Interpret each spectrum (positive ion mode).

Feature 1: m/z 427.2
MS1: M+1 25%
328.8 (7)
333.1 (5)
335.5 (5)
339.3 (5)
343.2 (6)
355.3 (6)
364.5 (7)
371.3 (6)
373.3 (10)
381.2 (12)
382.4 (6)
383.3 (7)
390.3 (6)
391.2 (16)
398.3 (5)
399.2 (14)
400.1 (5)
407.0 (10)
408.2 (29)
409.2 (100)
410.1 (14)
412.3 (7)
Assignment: Tentative composition C24H36NaO5+. This spectrum alone may not be enough to confirm it. It comes off at 58.3 min. CE 35.

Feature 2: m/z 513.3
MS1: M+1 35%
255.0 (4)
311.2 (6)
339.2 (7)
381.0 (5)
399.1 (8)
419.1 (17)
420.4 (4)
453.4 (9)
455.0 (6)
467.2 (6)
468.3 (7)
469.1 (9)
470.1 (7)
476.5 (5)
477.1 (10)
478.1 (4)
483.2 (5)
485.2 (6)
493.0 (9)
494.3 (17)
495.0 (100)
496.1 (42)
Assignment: Tentative composition C24H50O9P+. This spectrum alone may not be enough to confirm it. It comes off at 34.4 min. CE 35.

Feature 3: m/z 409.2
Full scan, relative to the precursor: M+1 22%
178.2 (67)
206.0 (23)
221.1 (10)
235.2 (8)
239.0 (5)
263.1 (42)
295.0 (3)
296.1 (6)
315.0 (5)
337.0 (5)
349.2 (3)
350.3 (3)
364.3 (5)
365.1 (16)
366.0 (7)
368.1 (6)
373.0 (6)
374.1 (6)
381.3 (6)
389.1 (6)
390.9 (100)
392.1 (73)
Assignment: Tentative composition C20H34NaO7+. This spectrum alone may not be enough to confirm it. It comes off at 36.2 min. CE 35.

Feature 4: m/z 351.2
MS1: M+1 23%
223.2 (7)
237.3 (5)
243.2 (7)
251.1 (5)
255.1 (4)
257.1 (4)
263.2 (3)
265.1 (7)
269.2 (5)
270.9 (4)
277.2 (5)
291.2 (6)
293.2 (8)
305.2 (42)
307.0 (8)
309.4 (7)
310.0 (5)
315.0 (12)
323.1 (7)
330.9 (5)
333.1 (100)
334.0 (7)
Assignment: Tentative composition C24H31O2+. This spectrum alone may not be enough to confirm it. It comes off at 53.3 min. CE 35.

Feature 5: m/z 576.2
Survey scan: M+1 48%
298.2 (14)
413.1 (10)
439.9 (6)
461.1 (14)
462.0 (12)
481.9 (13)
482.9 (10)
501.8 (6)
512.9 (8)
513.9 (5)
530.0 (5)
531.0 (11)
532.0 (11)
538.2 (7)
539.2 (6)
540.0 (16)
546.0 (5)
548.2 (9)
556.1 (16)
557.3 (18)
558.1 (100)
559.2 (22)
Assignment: Tentative composition C26H42NO9S2+. This spectrum alone may not be enough to confirm it. It comes off at 29.3 min. CE 35.

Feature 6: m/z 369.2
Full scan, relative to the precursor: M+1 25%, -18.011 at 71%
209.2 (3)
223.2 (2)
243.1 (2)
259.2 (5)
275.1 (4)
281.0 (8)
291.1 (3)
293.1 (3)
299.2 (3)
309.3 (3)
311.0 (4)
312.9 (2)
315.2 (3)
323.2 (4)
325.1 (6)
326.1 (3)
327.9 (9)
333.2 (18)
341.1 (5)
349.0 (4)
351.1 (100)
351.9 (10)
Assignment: Tentative composition C24H33O3+. This spectrum alone may not be enough to confirm it. It comes off at 56.6 min. CE 35.

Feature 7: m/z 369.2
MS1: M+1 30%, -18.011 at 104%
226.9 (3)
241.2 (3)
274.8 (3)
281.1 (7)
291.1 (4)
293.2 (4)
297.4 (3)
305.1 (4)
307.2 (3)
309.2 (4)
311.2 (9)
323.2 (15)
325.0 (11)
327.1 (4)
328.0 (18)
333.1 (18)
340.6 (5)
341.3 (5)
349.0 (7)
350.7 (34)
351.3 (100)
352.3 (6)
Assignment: Tentative composition C24H33O3+. This spectrum alone may not be enough to confirm it. It comes off at 53.4 min. CE 35.

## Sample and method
Source: Homo sapiens
MS platform: Thermo LTQ XL
This injection: method: gel loaded with 175ug_Peptide; treatment: exercise on treadmill; material: sweat; fraction: gel slice 8; chromatography: Reversed phase; Easy-Spray PepMap 50µm x 150µm, 100Å, 2µm
Title: The in-gel proteomic characterization of exercise-induced sweat - (part III)
